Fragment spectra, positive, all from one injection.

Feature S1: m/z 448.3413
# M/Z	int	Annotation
86.0946	0.028
109.1022	0.030
128.0691	0.078
133.1029	0.026
161.1337	0.053
233.1277	0.025
255.2109	0.025
273.2186	0.025
413.2670	0.026
413.3059	0.044	C27H41O3+ (H2O + NH3 lost)
428.3138	0.138
429.3195	0.064
430.3310	1.000	C27H44NO3+ (H2O lost)
431.3318	0.221
432.3335	0.039
446.2262	0.027
446.2863	0.032
448.3379	0.115	C27H46NO4+ precursor
Annotation: Best ion formula, uncertain: C27H46NO4+. This scan alone may not settle the call. Retention time: 177 s.

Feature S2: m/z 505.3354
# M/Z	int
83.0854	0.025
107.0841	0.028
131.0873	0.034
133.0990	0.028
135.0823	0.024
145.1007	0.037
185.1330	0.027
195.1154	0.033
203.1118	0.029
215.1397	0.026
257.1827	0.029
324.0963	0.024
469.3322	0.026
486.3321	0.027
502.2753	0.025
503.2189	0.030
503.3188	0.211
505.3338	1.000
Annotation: By mass alone: 145.1007 C11H13+, 83.0854 C6H11+. Retention time: 176 s.

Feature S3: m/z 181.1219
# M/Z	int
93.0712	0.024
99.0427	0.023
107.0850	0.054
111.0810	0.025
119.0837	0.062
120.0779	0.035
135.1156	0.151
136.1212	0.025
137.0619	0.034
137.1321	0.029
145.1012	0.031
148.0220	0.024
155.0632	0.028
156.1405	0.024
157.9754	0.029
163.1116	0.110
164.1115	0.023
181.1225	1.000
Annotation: Likely formula C11H16O2 ([M+H]+, ion C11H17O2+). Retention time: 177 s.

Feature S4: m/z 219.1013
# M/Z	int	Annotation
91.0544	0.058	C7H7+ (C6H8O3 lost)
107.0463	0.049
115.0543	0.039	C9H7+ (C4H8O3 lost)
117.0698	0.150	C9H9+ (C4H6O3 lost)
119.0853	0.038	C9H11+ (C4H4O3 lost)
120.0808	0.033
128.0621	0.076	C10H8+•
145.0684	0.035
145.0992	0.220
146.0750	0.044
146.1064	0.035
155.0834	0.128
158.0728	0.050
163.0730	0.153
173.0953	0.502	C12H13O+ (CH2O2 lost)
191.1047	0.084
201.0864	0.059
219.1020	1.000	C13H15O3+ precursor
Annotation: The ion is C13H15O3+. This scan alone may not settle the call. Retention time: 168 s.
Possible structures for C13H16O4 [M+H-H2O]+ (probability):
  Ibuprofen carboxy acid, CC(Cc1ccc(C(C)C(=O)O)cc1)C(=O)O (24%)
  something else (76%)

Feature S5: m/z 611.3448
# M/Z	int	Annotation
124.0745	0.045
166.0848	0.109	C7H10N4O+•
178.0859	0.055	C10H12NO2+
180.1017	0.052	C10H14NO2+
211.1227	0.074	C14H15N2+
213.1379	0.045	C14H17N2+
272.1513	0.077	C16H20N2O2+•
285.1586	0.140	C17H21N2O2+
321.1773	0.077	C12H25N4O6+
343.1653	0.089	C19H23N2O4+
344.1780	0.074	C24H24O2+•
345.1810	0.611	C19H25N2O4+
346.1845	0.197
468.2489	0.052	C26H34N3O5+ (C7H13NO2 lost)
470.2677	0.176	C31H36NO3+ (C2H11N3O4 lost)
486.2624	0.126	C31H36NO4+ (C2H11N3O3 lost)
609.3290	0.134
611.3422	1.000	C33H47N4O7+ precursor
Annotation: Best ion formula, uncertain: C33H47N4O7+. This scan alone may not settle the call. Retention time: 162 s.

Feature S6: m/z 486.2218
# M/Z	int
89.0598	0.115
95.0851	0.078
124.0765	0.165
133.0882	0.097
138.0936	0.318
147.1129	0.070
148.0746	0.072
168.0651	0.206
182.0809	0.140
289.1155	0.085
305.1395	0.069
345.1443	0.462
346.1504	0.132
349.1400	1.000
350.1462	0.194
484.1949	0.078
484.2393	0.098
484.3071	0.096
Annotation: By mass alone: 168.0651 C8H10NO3+, 147.1129 C6H15N2O2+, 95.0851 C7H11+, 89.0598 C4H9O2+. Retention time: 161 s.

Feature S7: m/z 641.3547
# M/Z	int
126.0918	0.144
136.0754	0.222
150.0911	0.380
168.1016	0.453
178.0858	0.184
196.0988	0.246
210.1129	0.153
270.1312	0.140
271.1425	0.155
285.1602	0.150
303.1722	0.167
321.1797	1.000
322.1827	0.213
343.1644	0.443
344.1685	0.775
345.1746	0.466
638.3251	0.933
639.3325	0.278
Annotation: Possibly a dimer of the ion at 321.1797. By mass alone: 150.0911 C9H12NO+, 136.0754 C8H10NO+, 126.0918 C7H12NO+. Often a marker: 136.0754 (tyrosine immonium); isomers are possible. Retention time: 162 s.

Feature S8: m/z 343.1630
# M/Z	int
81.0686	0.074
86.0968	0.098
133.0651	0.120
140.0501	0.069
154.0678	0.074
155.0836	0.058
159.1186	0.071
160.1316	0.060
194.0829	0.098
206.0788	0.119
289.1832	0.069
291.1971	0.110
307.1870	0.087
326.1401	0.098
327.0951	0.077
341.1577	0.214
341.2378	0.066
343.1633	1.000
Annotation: The ion is C17H24N2NaO4+. Another ion of the same compound would help confirm this. Retention time: 162 s.

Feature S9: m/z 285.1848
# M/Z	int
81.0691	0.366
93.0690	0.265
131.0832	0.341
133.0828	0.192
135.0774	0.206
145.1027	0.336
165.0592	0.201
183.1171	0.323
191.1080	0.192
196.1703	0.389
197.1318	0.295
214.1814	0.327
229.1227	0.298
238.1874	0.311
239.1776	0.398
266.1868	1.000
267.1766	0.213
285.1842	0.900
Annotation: Precursor loses C4H8 to 229.1227. Retention time: 161 s.

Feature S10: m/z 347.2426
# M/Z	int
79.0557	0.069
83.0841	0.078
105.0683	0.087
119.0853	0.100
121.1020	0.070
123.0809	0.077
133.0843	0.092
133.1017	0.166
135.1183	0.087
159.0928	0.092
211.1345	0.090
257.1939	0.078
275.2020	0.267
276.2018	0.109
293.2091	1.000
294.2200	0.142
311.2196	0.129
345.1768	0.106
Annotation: Best ion formula, uncertain: C18H35O6+. Retention time: 179 s.

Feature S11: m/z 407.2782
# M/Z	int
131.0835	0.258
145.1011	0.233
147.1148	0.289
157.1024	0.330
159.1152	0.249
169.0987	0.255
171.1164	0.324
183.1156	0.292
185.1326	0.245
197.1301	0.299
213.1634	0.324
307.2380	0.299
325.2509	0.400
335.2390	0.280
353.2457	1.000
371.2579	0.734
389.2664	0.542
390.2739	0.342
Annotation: The ion is C24H39O5+. Retention time: 172 s.

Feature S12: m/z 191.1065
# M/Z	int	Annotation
81.0725	0.040
82.0782	0.053
86.0965	0.028
91.0583	0.056
91.0738	0.027
115.0545	0.187	C9H7+ (C3H8O2 lost)
117.0701	0.625	C9H9+ (C3H6O2 lost)
118.0757	0.129
119.0865	0.071
129.0668	0.046
130.0771	0.055
143.0873	0.028
145.0711	0.042
145.1007	0.715	C11H13+ (CH2O2 lost)
146.1027	0.046
163.0749	0.382	C10H11O2+ (C2H4 lost)
174.0826	0.028
191.1065	1.000	C12H15O2+ precursor
Annotation: Likely formula C12H14O2 ([M+H]+, ion C12H15O2+). Retention time: 168 s.

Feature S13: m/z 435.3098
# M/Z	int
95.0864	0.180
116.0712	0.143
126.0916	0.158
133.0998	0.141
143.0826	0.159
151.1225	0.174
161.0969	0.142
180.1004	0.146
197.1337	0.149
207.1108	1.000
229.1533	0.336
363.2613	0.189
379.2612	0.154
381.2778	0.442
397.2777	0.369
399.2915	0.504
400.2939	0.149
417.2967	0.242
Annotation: Best ion formula, uncertain: C26H43O5+. Retention time: 175 s.

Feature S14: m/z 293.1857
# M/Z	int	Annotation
83.0861	0.073	C6H11+
96.0826	0.038
107.0717	0.033
108.0809	0.510	C7H10N+ (C9H15NO3 lost)
117.0741	0.038
120.9936	0.031
122.0958	0.032
126.0912	0.072	C7H12NO+ (C9H13NO2 lost)
127.0962	0.042
145.1010	0.035
150.0936	0.125
166.0793	0.040
168.1017	1.000	C9H14NO2+ (C7H11NO lost)
169.1069	0.068
189.1131	0.036
246.0460	0.031
275.2026	0.046
293.1859	0.182	C16H25N2O3+ precursor
Annotation: Likely formula C16H24N2O3 ([M+H]+, ion C16H25N2O3+). This scan alone may not settle the call. Retention time: 170 s.
Possible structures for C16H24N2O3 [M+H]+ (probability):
  1,3-dicyclohexyl-1,3-diazinane-2,4,6-trione, O=C1CC(=O)N(C2CCCCC2)C(=O)N1C1CCCCC1 (11%)
  something else (89%)

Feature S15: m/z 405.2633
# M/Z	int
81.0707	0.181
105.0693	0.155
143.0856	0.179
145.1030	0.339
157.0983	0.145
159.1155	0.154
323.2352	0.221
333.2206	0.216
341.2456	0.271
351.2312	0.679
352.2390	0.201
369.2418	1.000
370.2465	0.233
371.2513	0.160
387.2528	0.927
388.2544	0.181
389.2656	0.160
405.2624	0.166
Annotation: Precursor loses H2O to 387.2528, 2 H2O to 369.2418, 3 H2O to 351.2312. By mass alone: 143.0856 C11H11+, 105.0693 C8H9+. Retention time: 178 s.

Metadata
Species: Homo sapiens
Mass spectrometer: maXis
This injection: method: RP C18 LC-MS/MS positive, maXis qTOF; material: feces (swab extract); extract: 90% ethanol
Dataset: AMG 500 antibiotics 09222016
Accession: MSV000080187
